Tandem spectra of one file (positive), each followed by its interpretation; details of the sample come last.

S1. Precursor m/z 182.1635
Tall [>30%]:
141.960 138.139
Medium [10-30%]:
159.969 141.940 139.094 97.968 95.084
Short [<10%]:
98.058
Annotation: Best ion formula, uncertain: C10H20N3+. Another ion of the same compound would help confirm this. Some main peaks are unassigned, so the spectrum may be mixed. RT 259 s.

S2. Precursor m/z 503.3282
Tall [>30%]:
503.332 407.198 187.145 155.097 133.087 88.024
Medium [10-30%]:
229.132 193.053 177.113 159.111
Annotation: No annotation. RT 262 s.

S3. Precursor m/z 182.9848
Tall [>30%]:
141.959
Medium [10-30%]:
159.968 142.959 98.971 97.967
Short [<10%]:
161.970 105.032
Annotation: Likely inorganic or metal-containing ion. This scan alone may not settle the call. Estimated probability 0.78. RT 264 s.

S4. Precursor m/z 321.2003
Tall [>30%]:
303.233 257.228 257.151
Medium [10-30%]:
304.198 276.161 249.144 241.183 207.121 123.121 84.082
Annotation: Fragments with one fitting formula: 84.082 C5H10N+. Commonly read as 84.082 (lysine or pipecolate immonium), though other structures fit. RT 264 s.

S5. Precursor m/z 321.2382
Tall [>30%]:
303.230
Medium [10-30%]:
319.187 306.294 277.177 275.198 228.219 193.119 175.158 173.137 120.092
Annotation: Best ion formula, uncertain: C20H33O3+. This scan alone may not settle the call. Estimated probability 0.83. RT 265 s.
Assigned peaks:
- 275.198: C18H27O2+ (C2H6O lost)
- 277.177: C17H25O3+ (C3H8 lost)
- 303.230: C20H31O2+ (H2O lost)

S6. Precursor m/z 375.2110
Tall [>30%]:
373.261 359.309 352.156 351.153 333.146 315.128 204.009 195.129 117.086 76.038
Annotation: Best ion formula, uncertain: C20H32NaO5+. Another ion of the same compound would help confirm this. Some main peaks are unassigned, so the spectrum may be mixed. RT 272 s.

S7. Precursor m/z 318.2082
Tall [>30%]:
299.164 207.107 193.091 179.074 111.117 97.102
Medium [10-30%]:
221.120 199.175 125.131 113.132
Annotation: Ion formula C16H32NO3S+; adduct and structure open. Another ion of the same compound would help confirm this. Estimated probability 0.94. RT 279 s.
Assigned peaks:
- 97.102: C7H13+
- 111.117: C8H15+
- 113.132: C8H17+
- 125.131: C9H17+
- 179.074: C7H15O3S+
- 193.091: C8H17O3S+
- 207.107: C9H19O3S+
- 221.120: C10H21O3S+ (C6H11N lost)

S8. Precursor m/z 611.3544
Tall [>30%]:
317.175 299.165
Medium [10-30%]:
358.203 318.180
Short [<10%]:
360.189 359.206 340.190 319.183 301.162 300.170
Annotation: Best ion formula, uncertain: C28H60NaO8S2+. Estimated probability 0.67. RT 285 s.

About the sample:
Organism or sample type: Homo sapiens
Instrument: maXis
Preparation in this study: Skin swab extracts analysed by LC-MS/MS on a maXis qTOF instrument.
Material: skin swab extract
Data set: skin swabs
